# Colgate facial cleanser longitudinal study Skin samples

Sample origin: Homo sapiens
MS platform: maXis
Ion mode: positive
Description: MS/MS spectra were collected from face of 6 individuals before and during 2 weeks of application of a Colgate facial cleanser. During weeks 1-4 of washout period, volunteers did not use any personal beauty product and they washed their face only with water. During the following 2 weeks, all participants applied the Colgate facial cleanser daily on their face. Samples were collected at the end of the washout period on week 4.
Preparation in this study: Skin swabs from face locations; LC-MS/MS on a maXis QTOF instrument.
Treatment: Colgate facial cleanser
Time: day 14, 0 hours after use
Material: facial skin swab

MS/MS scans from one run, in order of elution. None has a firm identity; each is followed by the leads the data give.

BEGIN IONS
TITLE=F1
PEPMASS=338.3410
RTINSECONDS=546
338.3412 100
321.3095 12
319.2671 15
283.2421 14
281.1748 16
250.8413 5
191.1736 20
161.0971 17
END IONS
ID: Ion formula probably C22H44NO+. This scan alone may not settle the call.

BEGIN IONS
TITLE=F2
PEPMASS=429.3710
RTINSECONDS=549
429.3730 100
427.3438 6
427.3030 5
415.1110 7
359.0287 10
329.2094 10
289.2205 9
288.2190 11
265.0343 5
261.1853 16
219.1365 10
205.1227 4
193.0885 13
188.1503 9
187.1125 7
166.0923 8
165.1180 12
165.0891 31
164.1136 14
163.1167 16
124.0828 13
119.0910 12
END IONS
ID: Ion formula probably C29H49O2+. Much of the strong signal is not assigned to this ion.

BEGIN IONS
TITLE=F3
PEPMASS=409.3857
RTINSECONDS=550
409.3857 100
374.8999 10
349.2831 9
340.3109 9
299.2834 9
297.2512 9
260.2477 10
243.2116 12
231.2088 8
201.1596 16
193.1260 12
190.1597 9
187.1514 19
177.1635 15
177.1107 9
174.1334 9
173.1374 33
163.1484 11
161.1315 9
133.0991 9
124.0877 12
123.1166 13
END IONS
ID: Ion formula probably C30H49+. This scan alone may not settle the call.

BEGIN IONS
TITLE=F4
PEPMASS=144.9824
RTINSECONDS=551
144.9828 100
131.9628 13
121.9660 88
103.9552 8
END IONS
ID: Ion formula probably C5H2N2NaS+. This scan alone may not settle the call. Much of the strong signal is not assigned to this ion.

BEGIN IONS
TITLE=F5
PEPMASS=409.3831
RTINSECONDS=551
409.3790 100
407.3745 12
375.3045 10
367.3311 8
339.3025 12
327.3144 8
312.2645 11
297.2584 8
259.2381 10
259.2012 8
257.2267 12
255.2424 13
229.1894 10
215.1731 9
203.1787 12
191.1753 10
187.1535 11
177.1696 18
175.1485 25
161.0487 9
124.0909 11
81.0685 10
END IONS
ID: Ion formula probably C30H49+. This scan alone may not settle the call.

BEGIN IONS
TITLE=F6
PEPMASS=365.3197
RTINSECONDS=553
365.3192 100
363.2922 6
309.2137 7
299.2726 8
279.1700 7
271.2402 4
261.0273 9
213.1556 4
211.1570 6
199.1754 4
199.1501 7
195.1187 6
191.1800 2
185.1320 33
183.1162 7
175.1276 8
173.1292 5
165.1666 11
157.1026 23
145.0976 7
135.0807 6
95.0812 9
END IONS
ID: Ion formula probably C27H41+. This scan alone may not settle the call.

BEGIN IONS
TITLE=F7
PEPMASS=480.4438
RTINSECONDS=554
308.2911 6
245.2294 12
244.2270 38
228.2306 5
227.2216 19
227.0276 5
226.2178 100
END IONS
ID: Ion formula probably C30H58NO3+. This scan alone may not settle the call.
Assigned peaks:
  244.2270: C14H30NO2+
  228.2306: C14H30NO+
  226.2178: C14H28NO+

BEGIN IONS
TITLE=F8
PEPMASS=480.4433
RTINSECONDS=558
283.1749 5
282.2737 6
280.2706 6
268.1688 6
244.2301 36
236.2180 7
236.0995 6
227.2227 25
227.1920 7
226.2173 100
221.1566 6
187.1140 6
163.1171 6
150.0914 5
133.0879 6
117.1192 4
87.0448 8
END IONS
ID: Ion formula probably C30H58NO3+. This scan alone may not settle the call.
Assigned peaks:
  226.2173: C14H28NO+
  150.0914: C9H12NO+
  87.0448: C4H7O2+

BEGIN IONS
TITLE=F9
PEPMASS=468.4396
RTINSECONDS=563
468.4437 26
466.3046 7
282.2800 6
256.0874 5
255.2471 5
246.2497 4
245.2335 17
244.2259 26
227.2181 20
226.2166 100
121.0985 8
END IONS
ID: C29H58NO3+; most likely C29H57NO3 as [M+H]+. No structure assigned.
Assigned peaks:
  468.4437: C29H58NO3+ (precursor)
  282.2800: C18H36NO+
  244.2259: C14H30NO2+
  226.2166: C14H28NO+
Ranked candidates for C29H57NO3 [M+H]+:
  CCCCCCCCCCCCCCC(=O)OCCNC(=O)CCCCCCCCCCC (in silico) 0.08
  CCCCCCCCCCCCCCC(=O)NCCCCCCCCCCCCCC(=O)O (in silico) 0.07
  something else 0.85

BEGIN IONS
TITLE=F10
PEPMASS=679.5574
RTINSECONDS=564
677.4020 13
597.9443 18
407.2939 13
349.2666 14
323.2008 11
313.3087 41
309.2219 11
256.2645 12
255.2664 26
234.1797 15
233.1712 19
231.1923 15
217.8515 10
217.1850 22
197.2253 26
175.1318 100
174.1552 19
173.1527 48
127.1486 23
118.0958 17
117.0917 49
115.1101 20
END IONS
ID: Small ions: 127.1486 C9H19+, 117.0917 C6H13O2+.

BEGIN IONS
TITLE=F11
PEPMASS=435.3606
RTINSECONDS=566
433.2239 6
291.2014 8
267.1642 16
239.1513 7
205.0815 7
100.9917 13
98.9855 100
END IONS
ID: Composition C24H52O4P+; not identified further. This scan alone may not settle the call.

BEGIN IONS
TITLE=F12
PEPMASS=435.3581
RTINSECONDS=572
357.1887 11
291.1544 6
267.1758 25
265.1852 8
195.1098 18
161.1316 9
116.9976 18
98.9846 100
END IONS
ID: Composition C24H52O4P+; not identified further. This scan alone may not settle the call.
Assigned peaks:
  161.1316: C12H17+
  98.9846: H4O4P+
Ranked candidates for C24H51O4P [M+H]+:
  Tris(2-ethylhexyl)phosphate, CCCCC(CC)COP(=O)(OCC(CC)CCCC)OCC(CC)CCCC 0.27
  didodecyl hydrogen phosphate, CCCCCCCCCCCCOP(=O)(O)OCCCCCCCCCCCC 0.05
  trioctyl phosphate, CCCCCCCCOP(=O)(OCCCCCCCC)OCCCCCCCC 0.03
  something else 0.65

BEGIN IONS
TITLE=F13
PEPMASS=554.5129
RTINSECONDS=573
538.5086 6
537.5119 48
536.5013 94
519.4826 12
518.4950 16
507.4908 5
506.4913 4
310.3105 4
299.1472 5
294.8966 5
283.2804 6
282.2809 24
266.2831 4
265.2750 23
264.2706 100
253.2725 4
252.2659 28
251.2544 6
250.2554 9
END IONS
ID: Composition C34H68NO4+; not identified further. This scan alone may not settle the call.
Assigned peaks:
  536.5013: C34H66NO3+
  518.4950: C34H64NO2+
  506.4913: C33H64NO2+
  310.3105: C20H40NO+
  282.2809: C18H36NO+
  266.2831: C18H36N+

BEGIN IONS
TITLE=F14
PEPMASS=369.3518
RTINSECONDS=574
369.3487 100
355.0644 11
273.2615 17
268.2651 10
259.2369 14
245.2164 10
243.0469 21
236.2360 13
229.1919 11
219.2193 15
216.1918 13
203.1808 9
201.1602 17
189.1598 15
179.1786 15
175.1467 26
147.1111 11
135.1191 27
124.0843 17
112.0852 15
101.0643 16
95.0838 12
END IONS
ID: Composition C27H45+; not identified further. This scan alone may not settle the call. Much of the strong signal is not assigned to this ion.

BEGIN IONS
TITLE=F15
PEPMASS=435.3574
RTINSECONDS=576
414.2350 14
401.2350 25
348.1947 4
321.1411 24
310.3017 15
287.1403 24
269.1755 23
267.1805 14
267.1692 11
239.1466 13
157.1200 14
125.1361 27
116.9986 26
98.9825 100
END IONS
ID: Ion formula probably C24H52O4P+. Much of the strong signal is not assigned to this ion.

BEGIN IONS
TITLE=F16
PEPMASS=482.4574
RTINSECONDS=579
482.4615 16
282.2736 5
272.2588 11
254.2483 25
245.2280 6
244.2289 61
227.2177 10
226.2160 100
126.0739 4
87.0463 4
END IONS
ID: C30H60NO3+; most likely C30H59NO3 as [M+H]+. No structure assigned. Likely class: Fatty Acyls. This scan alone may not settle the call.
Assigned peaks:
  482.4615: C30H60NO3+ (precursor)
  272.2588: C16H34NO2+
  254.2483: C16H32NO+
  245.2280: C18H29+
  226.2160: C14H28NO+

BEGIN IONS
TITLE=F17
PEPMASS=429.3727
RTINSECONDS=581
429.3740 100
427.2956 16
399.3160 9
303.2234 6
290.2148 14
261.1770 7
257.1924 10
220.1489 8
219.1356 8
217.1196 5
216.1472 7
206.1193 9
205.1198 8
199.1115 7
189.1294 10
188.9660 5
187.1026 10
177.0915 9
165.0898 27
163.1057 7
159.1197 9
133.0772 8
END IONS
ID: Ion formula probably C29H49O2+.

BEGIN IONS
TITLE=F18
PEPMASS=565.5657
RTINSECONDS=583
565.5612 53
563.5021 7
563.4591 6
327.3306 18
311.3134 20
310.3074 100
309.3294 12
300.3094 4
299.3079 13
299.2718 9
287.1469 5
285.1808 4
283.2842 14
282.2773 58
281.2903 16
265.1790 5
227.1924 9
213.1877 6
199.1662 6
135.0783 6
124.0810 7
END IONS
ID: Likely N-[2-(hexadecanoylamino)ethyl]octadecanamide, CCCCCCCCCCCCCCCCCC(=O)NCCNC(=O)CCCCCCCCCCCCCCC or a close isomer (C36H72N2O2, [M+H]+). This scan alone may not settle the call.
Assigned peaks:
  565.5612: C36H73N2O2+ (precursor)
  310.3074: C20H40NO+
  299.2718: C22H35+
  282.2773: C18H36NO+
Ranked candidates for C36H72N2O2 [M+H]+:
  N-[2-(hexadecanoylamino)ethyl]octadecanamide, CCCCCCCCCCCCCCCCCC(=O)NCCNC(=O)CCCCCCCCCCCCCCC 0.73
  something else 0.27

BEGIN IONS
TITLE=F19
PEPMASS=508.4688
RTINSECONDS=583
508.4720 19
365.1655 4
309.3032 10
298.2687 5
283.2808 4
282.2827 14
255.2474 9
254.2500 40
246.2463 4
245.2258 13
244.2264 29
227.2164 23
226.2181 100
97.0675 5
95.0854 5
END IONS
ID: Ion formula probably C32H62NO3+. This scan alone may not settle the call.

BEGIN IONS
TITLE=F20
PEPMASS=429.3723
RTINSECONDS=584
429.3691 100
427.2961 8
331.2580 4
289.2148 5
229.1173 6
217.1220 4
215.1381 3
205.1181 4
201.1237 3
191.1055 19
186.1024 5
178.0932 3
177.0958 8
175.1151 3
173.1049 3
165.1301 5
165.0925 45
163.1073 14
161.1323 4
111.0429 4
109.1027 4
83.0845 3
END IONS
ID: Composition C29H49O2+; not identified further.

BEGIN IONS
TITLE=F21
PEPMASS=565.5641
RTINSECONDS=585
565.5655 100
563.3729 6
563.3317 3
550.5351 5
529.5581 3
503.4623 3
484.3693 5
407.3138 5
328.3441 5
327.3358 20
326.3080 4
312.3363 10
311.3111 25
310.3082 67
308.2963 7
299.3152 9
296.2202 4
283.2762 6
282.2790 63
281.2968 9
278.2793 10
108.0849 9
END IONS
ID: Likely N-[2-(hexadecanoylamino)ethyl]octadecanamide, CCCCCCCCCCCCCCCCCC(=O)NCCNC(=O)CCCCCCCCCCCCCCC or a close isomer (C36H72N2O2, [M+H]+).
Assigned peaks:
  565.5655: C36H73N2O2+ (precursor)
  327.3358: C20H43N2O+
  310.3082: C20H40NO+
  308.2963: C20H38NO+
  283.2762: C17H35N2O+
  282.2790: C18H36NO+
  281.2968: C18H37N2+
Ranked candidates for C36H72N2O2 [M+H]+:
  N-[2-(hexadecanoylamino)ethyl]octadecanamide, CCCCCCCCCCCCCCCCCC(=O)NCCNC(=O)CCCCCCCCCCCCCCC 0.72
  something else 0.28

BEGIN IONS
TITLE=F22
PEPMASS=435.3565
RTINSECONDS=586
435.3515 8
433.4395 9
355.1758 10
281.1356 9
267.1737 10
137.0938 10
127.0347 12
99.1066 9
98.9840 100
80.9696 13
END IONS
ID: [M+H]+ of C24H51O4P; best candidate, uncertain: Tris(2-ethylhexyl)phosphate, CCCCC(CC)COP(=O)(OCC(CC)CCCC)OCC(CC)CCCC.
Assigned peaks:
  267.1737: C12H28O4P+
  98.9840: H4O4P+
Ranked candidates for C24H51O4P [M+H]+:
  Tris(2-ethylhexyl)phosphate, CCCCC(CC)COP(=O)(OCC(CC)CCCC)OCC(CC)CCCC 0.61
  something else 0.39

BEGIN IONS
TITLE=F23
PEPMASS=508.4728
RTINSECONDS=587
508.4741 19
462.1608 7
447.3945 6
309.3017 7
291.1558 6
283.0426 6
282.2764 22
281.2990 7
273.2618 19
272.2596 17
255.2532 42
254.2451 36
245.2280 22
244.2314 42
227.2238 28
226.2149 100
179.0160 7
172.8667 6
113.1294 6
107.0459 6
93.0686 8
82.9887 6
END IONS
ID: Likely the lipid Cer 32:2;O2 (C32H61NO3, [M+H]+).
Assigned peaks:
  508.4741: C32H62NO3+ (precursor)
  282.2764: C18H36NO+
  272.2596: C16H34NO2+
  245.2280: C18H29+
  226.2149: C14H28NO+
  93.0686: C7H9+

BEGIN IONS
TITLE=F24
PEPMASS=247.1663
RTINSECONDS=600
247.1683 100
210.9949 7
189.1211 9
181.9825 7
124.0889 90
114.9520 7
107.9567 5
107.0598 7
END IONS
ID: Composition C12H19N6+; not identified further. This scan alone may not settle the call.
